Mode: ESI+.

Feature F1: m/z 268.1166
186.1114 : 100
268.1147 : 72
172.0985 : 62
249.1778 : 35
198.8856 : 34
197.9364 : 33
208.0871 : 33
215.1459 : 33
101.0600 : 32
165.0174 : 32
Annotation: Ion formula probably C11H19NNaO5+. Another ion of the same compound would help confirm this. Eluted at 169 s.

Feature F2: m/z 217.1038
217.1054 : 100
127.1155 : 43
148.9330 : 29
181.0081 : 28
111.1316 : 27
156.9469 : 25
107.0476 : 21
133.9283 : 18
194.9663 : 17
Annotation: Ion formula probably C9H14N4NaO+. This scan alone may not settle the call. Eluted at 172 s.

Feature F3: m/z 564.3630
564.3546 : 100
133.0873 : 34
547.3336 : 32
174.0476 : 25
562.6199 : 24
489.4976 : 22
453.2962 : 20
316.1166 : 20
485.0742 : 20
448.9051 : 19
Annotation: Ion formula probably C24H54NO13+. This scan alone may not settle the call. Much of the strong signal is not assigned to this ion. Eluted at 174 s.

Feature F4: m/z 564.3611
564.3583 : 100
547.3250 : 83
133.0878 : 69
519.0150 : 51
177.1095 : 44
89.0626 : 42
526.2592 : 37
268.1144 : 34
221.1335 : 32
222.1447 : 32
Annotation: Ion formula probably C24H54NO13+. Eluted at 175 s.

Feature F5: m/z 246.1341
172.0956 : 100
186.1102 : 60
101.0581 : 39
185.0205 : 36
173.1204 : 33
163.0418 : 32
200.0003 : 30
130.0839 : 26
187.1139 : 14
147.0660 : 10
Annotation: Ion formula probably C11H20NO5+. This scan alone may not settle the call. Much of the strong signal is not assigned to this ion. Eluted at 175 s.

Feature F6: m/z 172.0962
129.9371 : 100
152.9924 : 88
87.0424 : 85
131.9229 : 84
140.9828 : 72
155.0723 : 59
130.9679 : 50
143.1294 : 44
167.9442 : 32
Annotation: Ion formula probably C8H14NO3+. This spectrum alone may not be enough to confirm it. Much of the strong signal is not assigned to this ion. Eluted at 175 s.

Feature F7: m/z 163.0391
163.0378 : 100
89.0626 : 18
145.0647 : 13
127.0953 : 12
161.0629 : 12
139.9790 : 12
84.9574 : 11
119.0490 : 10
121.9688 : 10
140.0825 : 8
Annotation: Ion formula probably C9H7O3+. Eluted at 177 s.

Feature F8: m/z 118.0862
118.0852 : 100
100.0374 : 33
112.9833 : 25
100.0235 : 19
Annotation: Ion formula probably C5H12NO2+. Eluted at 179 s.

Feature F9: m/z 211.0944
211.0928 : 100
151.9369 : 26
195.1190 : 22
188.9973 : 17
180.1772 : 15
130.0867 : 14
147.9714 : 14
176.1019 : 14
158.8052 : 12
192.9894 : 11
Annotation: Ion formula probably C9H16NaO4+. Another ion of the same compound would help confirm this. Much of the strong signal is not assigned to this ion. Eluted at 190 s.

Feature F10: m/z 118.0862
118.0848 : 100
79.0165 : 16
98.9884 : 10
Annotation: Ion formula probably C5H12NO2+. This scan alone may not settle the call. Eluted at 191 s.

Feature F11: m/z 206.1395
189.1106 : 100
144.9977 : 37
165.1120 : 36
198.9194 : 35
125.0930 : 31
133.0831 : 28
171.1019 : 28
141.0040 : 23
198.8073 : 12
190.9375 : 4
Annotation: The ion is C9H20NO4+. Eluted at 192 s.

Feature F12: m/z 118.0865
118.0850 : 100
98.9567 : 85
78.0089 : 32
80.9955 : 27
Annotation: Ion formula probably C5H12NO2+. Eluted at 194 s.

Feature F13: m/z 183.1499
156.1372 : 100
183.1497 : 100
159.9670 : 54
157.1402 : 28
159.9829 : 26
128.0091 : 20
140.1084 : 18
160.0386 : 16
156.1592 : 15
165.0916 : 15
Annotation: The ion is C10H19N2O+. This scan alone may not settle the call. Much of the strong signal is not assigned to this ion. Eluted at 200 s.

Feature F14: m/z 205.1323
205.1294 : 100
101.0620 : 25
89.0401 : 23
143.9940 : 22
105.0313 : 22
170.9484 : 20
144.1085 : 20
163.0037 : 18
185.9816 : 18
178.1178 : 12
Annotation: Ion formula probably C10H18N2NaO+. This scan alone may not settle the call. Eluted at 200 s.

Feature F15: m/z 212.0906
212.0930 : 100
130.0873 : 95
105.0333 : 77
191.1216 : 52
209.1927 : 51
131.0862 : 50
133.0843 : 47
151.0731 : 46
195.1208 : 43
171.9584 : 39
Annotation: By mass alone: 130.0873 C6H12NO2+. Eluted at 201 s.

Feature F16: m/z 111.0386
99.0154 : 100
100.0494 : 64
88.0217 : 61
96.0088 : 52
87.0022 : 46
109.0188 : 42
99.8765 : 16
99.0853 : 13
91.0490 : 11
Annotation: No annotation. Eluted at 202 s.

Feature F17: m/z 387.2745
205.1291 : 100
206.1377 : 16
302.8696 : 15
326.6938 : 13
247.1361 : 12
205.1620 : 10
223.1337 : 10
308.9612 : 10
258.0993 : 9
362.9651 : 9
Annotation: The ion is C20H36N4NaO2+. This scan alone may not settle the call. (p = 0.96). Eluted at 202 s.
Annotated peaks: 205.1291 C10H18N2NaO+

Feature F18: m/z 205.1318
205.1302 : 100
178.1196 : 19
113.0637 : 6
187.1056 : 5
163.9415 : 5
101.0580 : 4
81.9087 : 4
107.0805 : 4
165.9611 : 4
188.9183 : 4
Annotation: Ion formula probably C10H18N2NaO+. This scan alone may not settle the call. Eluted at 203 s.

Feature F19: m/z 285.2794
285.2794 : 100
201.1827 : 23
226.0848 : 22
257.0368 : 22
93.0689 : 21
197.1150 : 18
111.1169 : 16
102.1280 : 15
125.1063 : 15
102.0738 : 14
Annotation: Ion formula probably C18H37O2+. Eluted at 203 s.

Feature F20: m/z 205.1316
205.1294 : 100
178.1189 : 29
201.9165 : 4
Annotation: Ion formula probably C10H18N2NaO+. This scan alone may not settle the call. (p = 0.82). Eluted at 204 s.
Annotated peaks: 205.1294 C10H18N2NaO+ precursor | 178.1189 C9H17NNaO+

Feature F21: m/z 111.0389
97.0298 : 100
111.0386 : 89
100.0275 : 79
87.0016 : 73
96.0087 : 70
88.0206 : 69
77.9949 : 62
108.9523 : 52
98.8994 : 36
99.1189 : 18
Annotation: No annotation. Eluted at 204 s.

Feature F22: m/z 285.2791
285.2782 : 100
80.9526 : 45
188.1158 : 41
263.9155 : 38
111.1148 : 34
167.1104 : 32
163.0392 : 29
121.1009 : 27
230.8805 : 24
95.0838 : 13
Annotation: Ion formula probably C18H37O2+. This scan alone may not settle the call. Much of the strong signal is not assigned to this ion. Eluted at 204 s.

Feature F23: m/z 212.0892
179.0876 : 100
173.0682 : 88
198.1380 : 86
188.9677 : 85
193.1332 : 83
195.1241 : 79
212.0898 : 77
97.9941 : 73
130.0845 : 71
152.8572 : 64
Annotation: Ion formula probably C8H15NNaO4+. Another ion of the same compound would help confirm this. Much of the strong signal is not assigned to this ion. Eluted at 207 s.

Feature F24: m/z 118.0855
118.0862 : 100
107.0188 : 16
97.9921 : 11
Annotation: Ion formula probably C5H12NO2+. This scan alone may not settle the call. Eluted at 213 s.

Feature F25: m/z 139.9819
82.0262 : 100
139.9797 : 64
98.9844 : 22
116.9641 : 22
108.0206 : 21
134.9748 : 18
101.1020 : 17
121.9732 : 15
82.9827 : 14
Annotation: Reads as inorganic or metal-containing ion. (p = 0.80). Eluted at 215 s.

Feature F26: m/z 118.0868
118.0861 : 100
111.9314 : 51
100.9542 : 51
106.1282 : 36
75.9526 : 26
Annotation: Ion formula probably C5H12NO2+. This scan alone may not settle the call. Much of the strong signal is not assigned to this ion. Eluted at 217 s.

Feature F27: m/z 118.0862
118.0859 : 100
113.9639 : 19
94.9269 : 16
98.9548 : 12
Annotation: Ion formula probably C5H12NO2+. Eluted at 220 s.

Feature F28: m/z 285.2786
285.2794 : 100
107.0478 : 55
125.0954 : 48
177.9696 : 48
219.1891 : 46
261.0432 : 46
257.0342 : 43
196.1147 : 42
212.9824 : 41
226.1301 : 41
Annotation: Ion formula probably C18H37O2+. This scan alone may not settle the call. Much of the strong signal is not assigned to this ion. Eluted at 223 s.

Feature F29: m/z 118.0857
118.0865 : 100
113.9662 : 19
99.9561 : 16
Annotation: Ion formula probably C5H12NO2+. This scan alone may not settle the call. Eluted at 225 s.

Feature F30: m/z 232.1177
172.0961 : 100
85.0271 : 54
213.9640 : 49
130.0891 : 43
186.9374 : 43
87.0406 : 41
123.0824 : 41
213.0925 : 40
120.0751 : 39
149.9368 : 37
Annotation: Ion formula probably C10H18NO5+. This spectrum alone may not be enough to confirm it. Much of the strong signal is not assigned to this ion. Eluted at 226 s.

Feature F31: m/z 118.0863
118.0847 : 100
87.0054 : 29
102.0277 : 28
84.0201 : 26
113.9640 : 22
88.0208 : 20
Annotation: Ion formula probably C5H12NO2+. Eluted at 226 s.

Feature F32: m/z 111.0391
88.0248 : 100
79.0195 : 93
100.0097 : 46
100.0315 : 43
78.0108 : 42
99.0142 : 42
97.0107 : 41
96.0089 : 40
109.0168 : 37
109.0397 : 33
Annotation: Unknown. Eluted at 227 s.

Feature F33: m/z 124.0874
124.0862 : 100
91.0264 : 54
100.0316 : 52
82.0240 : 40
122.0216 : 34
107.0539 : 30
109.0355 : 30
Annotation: Ion formula probably C6H10N3+. This scan alone may not settle the call. Much of the strong signal is not assigned to this ion. Eluted at 227 s.

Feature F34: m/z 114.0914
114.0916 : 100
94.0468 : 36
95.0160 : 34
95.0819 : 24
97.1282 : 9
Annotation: The ion is C6H12NO+. Eluted at 231 s.

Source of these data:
Species: Homo sapiens
MS platform: maXis
Study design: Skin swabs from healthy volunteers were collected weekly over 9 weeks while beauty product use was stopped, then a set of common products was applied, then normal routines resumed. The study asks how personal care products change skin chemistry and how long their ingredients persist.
Method: C18 positive ESI, maXis Q-TOF
Dataset: BP-Microbiome Skin samples 12 volunteers
Repository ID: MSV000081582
